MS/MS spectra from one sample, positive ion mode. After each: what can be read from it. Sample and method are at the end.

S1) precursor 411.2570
215.1381;999 [C10H19N2O3+] 411.2629;735 [C20H35N4O5+ precursor] 298.1771;404 216.1398;399 197.1254;325 [C5H17N4O4+] 181.0977;275 [C9H13N2O2+] 263.1809;211 331.1536;205 140.0662;179 349.1293;173 211.1399;164 [C6H19N4O4+] 195.1430;158 [C6H19N4O3+] 365.2523;149 [C19H33N4O3+ (loss of CH2O2)] 383.2874;149
Assignment: Ion C20H35N4O5+, likely [M+H]+ of C20H34N4O5; structure open. A better scan would help confirm this. tR 154 s.

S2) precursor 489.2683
489.2658;999 [C25H37N4O6+ precursor] 183.1434;326 116.0724;224 211.1438;189 [C11H19N2O2+] 147.1126;179 [C6H15N2O2+] 229.1051;158 277.0966;156 261.1291;154 [C19H17O+] 279.1339;149 129.0991;147 486.2856;137 373.1873;128 205.0883;121 376.1982;121 [C23H26N3O2+]
Assignment: Tentative composition C25H37N4O6+. Class: Polypeptides. A better scan would help confirm this. tR 154 s.

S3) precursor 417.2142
417.2155;999 [C21H29N4O5+ precursor] 302.1492;916 [C16H20N3O3+] 155.0822;434 [C7H11N2O2+] 255.0623;391 [C15H11O4+] 303.1467;371 263.1391;341 127.0849;304 [C6H11N2O+] 264.1429;201 216.1167;196 274.1538;193 [C15H20N3O2+] 256.0764;176 [C18H10NO+] 261.0166;171 360.1989;171 185.1650;156 [C10H21N2O+]
Assignment: Ion C21H29N4O5+, likely [M+H]+ of C21H28N4O5; structure open. Class: Polypeptides. A better scan would help confirm this. tR 155 s.
Ranked candidates for C21H28N4O5 [M+H]+: 13% NCC(=O)N1CCCC1C(=O)NC(Cc1ccccc1)C(=O)N1CCCC1C(=O)O (in silico) | 87% not listed

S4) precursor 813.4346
813.4379;999 [C36H61N8O13+ precursor] 312.1889;464 528.3037;380 217.1149;269 300.1585;219 597.3218;206 183.1469;199 318.1631;196 496.2737;155 228.1757;149 [C16H22N+] 354.2097;128 569.3221;128 199.1026;123 211.1422;118
Assignment: Ion C36H61N8O13+, likely [M+H]+ of C36H60N8O13; structure open. A better scan would help confirm this. tR 157 s.

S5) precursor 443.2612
233.1256;999 116.0678;155 228.1252;100 110.0712;95 [C5H8N3+] 234.1273;79 251.1344;68 [C11H20N2NaO3+] 321.1229;55 233.0307;49 84.0769;48 409.2662;46 200.1387;46 213.1496;45 [C12H21O3+] 266.1623;44 [C15H21N3Na+] 173.0277;39
Assignment: Composition C22H36N4NaO4+; not identified further. A better scan would help confirm this. tR 158 s.

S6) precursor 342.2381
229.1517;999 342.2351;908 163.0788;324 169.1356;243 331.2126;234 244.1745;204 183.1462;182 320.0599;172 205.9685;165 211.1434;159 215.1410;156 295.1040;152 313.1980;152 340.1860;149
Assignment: Tentative composition C17H32N3O4+. tR 158 s.

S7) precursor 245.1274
245.1269;999 [C14H17N2O2+ precursor] 120.0803;126 [C8H10N+] 172.1055;49 209.0499;39 199.1242;37 [C13H15N2+ (loss of CH2O2)] 199.0551;33 201.1137;25 203.1330;21 200.1093;13
Assignment: Tentative composition C14H17N2O2+. tR 160 s.
Ranked candidates for C14H16N2O2 [M+H]+: 34% cyclo(L-Phe-D-Pro), O=C1NC(Cc2ccccc2)C(=O)N2CCCC12 | 66% not listed

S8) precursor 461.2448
229.1509;999 150.0552;254 [C8H8NO2+] 183.1541;224 363.6723;213 105.0540;191 [C4H9O3+] 133.0356;175 249.1046;169 235.1286;166 [C9H19N2O5+] 331.1507;166 186.1267;161 [C13H16N+] 233.0970;158 266.1472;153 [C13H20N3O3+] 249.9079;150 231.1572;147
Assignment: Tentative composition C20H37N4O6S+. A better scan would help confirm this. tR 161 s.
Ranked candidates for C20H36N4O6S [M+H]+: 8% CCC(C)C(NC(=O)C1CCCN1C(=O)C(CCSC)NC(=O)C(N)C(C)O)C(=O)O (in silico) | 4% CSCCC(NC(=O)C(N)C(C)O)C(=O)N1CCCC1C(=O)NC(CC(C)C)C(=O)O (in silico) | 88% not listed

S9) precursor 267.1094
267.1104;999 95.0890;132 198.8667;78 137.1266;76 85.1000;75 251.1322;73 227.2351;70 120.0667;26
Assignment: Tentative composition C16H15N2O2+. A better scan would help confirm this. tR 164 s.

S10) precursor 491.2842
229.1552;999 [C11H21N2O3+] 489.2724;339 230.1591;232 491.2811;132 [C25H39N4O6+ precursor] 279.1385;131 233.1320;102 [C18H17+] 235.1472;100 [C18H19+] 211.1429;92 [C11H19N2O2+] 263.1381;90 [C14H19N2O3+] 374.1987;79 184.1363;74 245.1240;71 [C9H17N4O4+] 211.0908;67 [C6H15N2O6+] 202.1224;62 [C13H16NO+]
Assignment: Ion C25H39N4O6+, likely [M+H]+ of C25H38N4O6; structure open. A better scan would help confirm this. tR 164 s.
Ranked candidates for C25H38N4O6 [M+H]+: 25% tyrosyl-l-valyl-l-prolyl-l-leucine, CC(C)CC(NC(=O)C1CCCN1C(=O)C(NC(=O)C(N)Cc1ccc(O)cc1)C(C)C)C(=O)O | 6% CCC(C)C(NC(=O)C1CCCN1C(=O)C(NC(=O)C(N)Cc1ccc(O)cc1)C(C)C)C(=O)O (in silico) | 69% not listed

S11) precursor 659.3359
659.3372;999 [C32H47N6O9+ precursor] 245.1115;928 489.2370;472 657.3290;302 246.1213;245 392.1777;196 268.1707;173 [C18H22NO+] 415.2355;123 348.1962;108 [C23H26NO2+] 413.2610;106 656.2995;98 120.0607;93 414.2631;89 183.0777;79
Assignment: [M+H]+ of C32H46N6O9; a weak lead is CC(NC(=O)C(N)C(C)C)C(=O)N1CCCC1C(=O)NC(Cc1ccccc1)C(=O)N1CCCC1C(=O)NC(CCC(=O)O)C(=O)O or something close to it. Class: Carboxylic acids and derivatives. A better scan would help confirm this. tR 164 s.
Ranked candidates for C32H46N6O9 [M+H]+: 59% CC(NC(=O)C(N)C(C)C)C(=O)N1CCCC1C(=O)NC(Cc1ccccc1)C(=O)N1CCCC1C(=O)NC(CCC(=O)O)C(=O)O | 41% not listed

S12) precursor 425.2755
425.2761;999 [C21H37N4O5+ precursor] 215.1365;324 [C10H19N2O3+] 197.1243;280 [C5H17N4O4+] 312.1872;256 [C15H26N3O4+] 216.1456;222 211.1378;199 [C6H19N4O4+] 311.2252;191 211.1221;186 [C14H15N2+] 310.2118;183 [C16H28N3O3+] 183.1482;178 [C10H19N2O+] 167.1176;167 [C9H15N2O+] 201.1307;162 160.0884;157 365.1637;154
Assignment: Ion C21H37N4O5+, likely [M+H]+ of C21H36N4O5; structure open. A better scan would help confirm this. tR 164 s.
Ranked candidates for C21H36N4O5 [M+H]+: 12% CC(C)CC(N)C(=O)N1CCCC1C(=O)NC(C(=O)N1CCCC1C(=O)O)C(C)C (in silico) | 3% CCC(C)C(N)C(=O)N1CCCC1C(=O)NC(C(=O)N1CCCC1C(=O)O)C(C)C (in silico) | 85% not listed

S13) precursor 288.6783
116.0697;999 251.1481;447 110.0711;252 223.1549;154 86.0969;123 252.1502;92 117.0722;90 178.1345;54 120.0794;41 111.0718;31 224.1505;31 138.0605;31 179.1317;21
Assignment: Fragments with one fitting formula: 86.0969 C5H12N+. No confident formula. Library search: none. tR 165 s.

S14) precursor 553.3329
553.3312;999 [C26H45N6O7+ precursor] 229.1540;463 [C11H21N2O3+] 212.1006;188 325.1858;167 [C15H25N4O4+] 309.1446;116 [C15H21N2O5+] 211.1437;100 [C11H19N2O2+] 343.1970;91 245.1188;74 230.1531;74 [C15H20NO+] 183.1479;70 [C10H19N2O+] 326.1792;61 [C14H24N5O4+] 536.2705;53 184.1278;52 167.0874;47
Assignment: Ion C26H45N6O7+, likely [M+H]+ of C26H44N6O7; structure open. Class: Peptidomimetics. A better scan would help confirm this. tR 165 s.

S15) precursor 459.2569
459.2596;999 [C24H35N4O5+ precursor] 263.1423;879 [C19H19O+] 360.1925;739 [C19H26N3O4+ (loss of C5H9NO)] 169.1337;713 [C9H17N2O+] 251.1464;399 198.1205;380 213.0950;337 [C8H13N4O3+] 197.1243;302 [C5H17N4O4+] 229.1473;294 213.1524;256 126.0543;244 [C6H8NO2+] 217.1355;236 214.0773;232 441.7502;232
Assignment: Ion C24H35N4O5+, likely [M+H]+ of C24H34N4O5; structure open. A better scan would help confirm this. tR 166 s.
Ranked candidates for C24H34N4O5 [M+H]+: 17% CC(C)C(N)C(=O)N1CCCC1C(=O)N1CCCC1C(=O)NC(Cc1ccccc1)C(=O)O (in silico) | 83% not listed

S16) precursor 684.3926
230.1131;999 243.1354;845 684.3920;607 [C31H54N7O10+ precursor] 356.2176;226 455.2897;178 215.1436;106 [C15H19O+] 213.0872;88 456.2747;81 244.1314;67 329.1718;62 366.1546;56 231.1155;53 442.2520;53 185.1711;51
Assignment: Ion C31H54N7O10+, likely [M+H]+ of C31H53N7O10; structure open. Class: Carboxylic acids and derivatives. tR 168 s.

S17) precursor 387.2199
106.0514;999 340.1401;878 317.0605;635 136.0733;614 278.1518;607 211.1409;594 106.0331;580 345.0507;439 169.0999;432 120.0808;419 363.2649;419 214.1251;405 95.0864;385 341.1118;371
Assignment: Fragments with one fitting formula: 120.0808 C8H10N+, 95.0864 C7H11+. Often a marker: 120.0808 (phenylalanine immonium); isomers are possible. No confident formula. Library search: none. tR 168 s.

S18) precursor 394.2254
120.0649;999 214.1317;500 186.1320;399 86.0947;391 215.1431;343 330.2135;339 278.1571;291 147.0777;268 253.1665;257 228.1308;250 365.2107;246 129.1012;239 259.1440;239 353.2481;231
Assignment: Fragments with one fitting formula: 120.0649 C4H10NO3+, 86.0947 C5H12N+. Often a marker: 86.0947 (leucine or isoleucine immonium); isomers are possible. No confident formula. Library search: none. tR 169 s.

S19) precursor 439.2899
326.2071;999 439.2888;939 [C22H39N4O5+ precursor] 229.1515;548 [C11H21N2O3+] 211.1446;456 [C11H19N2O2+] 183.1518;319 327.2098;278 86.0952;212 [C5H12N+] 229.1285;170 [C9H17N4O3+] 267.1034;163 287.0706;147 126.0519;135 227.1170;125 [C14H15N2O+] 168.0830;112 195.1111;112 [C10H15N2O2+]
Assignment: Tentative composition C22H39N4O5+. tR 171 s.
Ranked candidates for C22H38N4O5 [M+H]+: 9% CC(C)CC(N)C(=O)N1CCCC1C(=O)N1CCCC1C(=O)NC(CC(C)C)C(=O)O | 5% CCC(C)C(NC(=O)C1CCCN1C(=O)C1CCCN1C(=O)C(N)CC(C)C)C(=O)O (in silico) | 4% CCC(C)C(N)C(=O)N1CCCC1C(=O)N1CCCC1C(=O)NC(C(=O)O)C(C)CC (in silico) | 82% not listed

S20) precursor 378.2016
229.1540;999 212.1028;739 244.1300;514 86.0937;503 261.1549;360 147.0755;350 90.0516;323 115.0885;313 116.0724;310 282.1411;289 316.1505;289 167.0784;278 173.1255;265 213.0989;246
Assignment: No confident formula. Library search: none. tR 172 s.

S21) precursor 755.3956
755.3920;999 [C33H55N8O12+ precursor] 212.1016;959 [C9H14N3O3+] 440.2466;888 229.1558;658 244.1261;281 235.0939;250 411.2528;238 309.1487;218 230.1555;212 [C15H20NO+] 186.1299;210 753.4590;210 441.2455;200 665.4747;172 167.0853;167 [C13H11+]
Assignment: Ion C33H55N8O12+, likely [M+H]+ of C33H54N8O12; structure open. A better scan would help confirm this. tR 172 s.

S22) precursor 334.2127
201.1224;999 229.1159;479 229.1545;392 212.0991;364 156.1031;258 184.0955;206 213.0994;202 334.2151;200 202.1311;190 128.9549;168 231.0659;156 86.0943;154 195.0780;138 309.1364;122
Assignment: Fragments with one fitting formula: 156.1031 C8H14NO2+, 86.0943 C5H12N+. Often a marker: 86.0943 (leucine or isoleucine immonium); isomers are possible. No confident formula. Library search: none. tR 173 s.

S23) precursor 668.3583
668.3653;999 [C30H50N7O10+ precursor] 229.1512;898 440.2518;837 212.1005;497 341.1762;448 244.1264;422 441.2558;238 269.1032;231 397.1583;199 184.1068;197 [C8H14N3O2+] 201.1260;190 [C14H17O+] 266.1189;188 120.0835;184 309.1523;184
Assignment: Ion C30H50N7O10+, likely [M+H]+ of C30H49N7O10; structure open. Class: Peptidomimetics. A better scan would help confirm this. tR 173 s.

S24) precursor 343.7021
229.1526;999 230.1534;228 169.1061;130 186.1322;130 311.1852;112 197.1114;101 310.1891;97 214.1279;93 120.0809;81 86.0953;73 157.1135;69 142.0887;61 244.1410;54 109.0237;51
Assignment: Fragments with one fitting formula: 120.0809 C8H10N+, 86.0953 C5H12N+. No confident formula. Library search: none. tR 174 s.

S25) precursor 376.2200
229.1533;999 [C11H21N2O3+] 376.2204;982 [C20H30N3O4+ precursor] 245.1228;276 141.0978;160 116.0693;140 [C5H10NO2+] 230.1597;130 183.1503;123 [C10H19N2O+] 374.7082;117 217.1398;115 301.1890;111 [C18H25N2O2+ (loss of C2H5NO2)] 312.2137;98 211.0531;93 147.0695;83 180.1051;83
Assignment: Ion C20H30N3O4+, likely [M+H]+ of C20H29N3O4; structure open. A better scan would help confirm this. tR 177 s.
Ranked candidates for C20H29N3O4 [M+H]+: 13% Phe-Pro-Ile, CCC(C)C(NC(=O)C1CCCN1C(=O)C(N)Cc1ccccc1)C(=O)O | 87% not listed

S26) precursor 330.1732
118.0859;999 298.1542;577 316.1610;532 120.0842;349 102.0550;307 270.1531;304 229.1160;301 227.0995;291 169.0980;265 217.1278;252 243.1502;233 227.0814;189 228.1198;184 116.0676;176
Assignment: Precursor loses C2H4O2 to 270.1531. Fragments with one fitting formula: 118.0859 C5H12NO2+, 102.0550 C4H8NO2+. No confident formula. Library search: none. tR 181 s.

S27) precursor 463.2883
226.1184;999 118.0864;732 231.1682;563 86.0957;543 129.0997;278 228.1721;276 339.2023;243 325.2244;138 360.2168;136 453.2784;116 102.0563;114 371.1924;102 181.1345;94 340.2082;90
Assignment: Fragments with one fitting formula: 118.0864 C5H12NO2+, 102.0563 C4H8NO2+, 86.0957 C5H12N+. Often a marker: 86.0957 (leucine or isoleucine immonium); isomers are possible. No confident formula. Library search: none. tR 183 s.

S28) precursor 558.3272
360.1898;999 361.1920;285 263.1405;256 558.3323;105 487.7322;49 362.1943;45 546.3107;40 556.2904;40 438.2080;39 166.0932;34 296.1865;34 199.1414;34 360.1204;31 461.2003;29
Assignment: Tentative composition C29H44N5O6+. tR 183 s.

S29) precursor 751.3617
751.3642;999 [C38H51N6O10+ precursor] 261.1209;294 169.1282;256 489.2298;172 263.1450;135 392.1817;115 166.0876;112 211.1031;112 [C5H15N4O5+] 197.1278;107 [C10H17N2O2+] 233.1287;97 [C13H17N2O2+] 234.1337;89 346.1587;86 374.1989;86 326.1819;84
Assignment: Ion C38H51N6O10+, likely [M+H]+ of C38H50N6O10; structure open. A better scan would help confirm this. tR 187 s.
Ranked candidates for C38H50N6O10 [M+H]+: 39% CC(C)C(NC(=O)C1CCCN1C(=O)C(N)Cc1ccc(O)cc1)C(=O)NC(CCC(=O)O)C(=O)N1CCCC1C(=O)NC(Cc1ccccc1)C(=O)O | 8% CC(C)C(NC(=O)C(N)Cc1ccc(O)cc1)C(=O)N1CCCC1C(=O)NC(CCC(=O)O)C(=O)N1CCCC1C(=O)NC(Cc1ccccc1)C(=O)O | 53% not listed

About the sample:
Source: Staphylococcus aureus
Instrument: maXis
Clinical group: atopic dermatitis
Material: bacterial isolate extract
Extract: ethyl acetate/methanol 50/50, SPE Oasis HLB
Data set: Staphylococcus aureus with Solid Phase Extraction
Keywords: metabolomics, LC-MS
MassIVE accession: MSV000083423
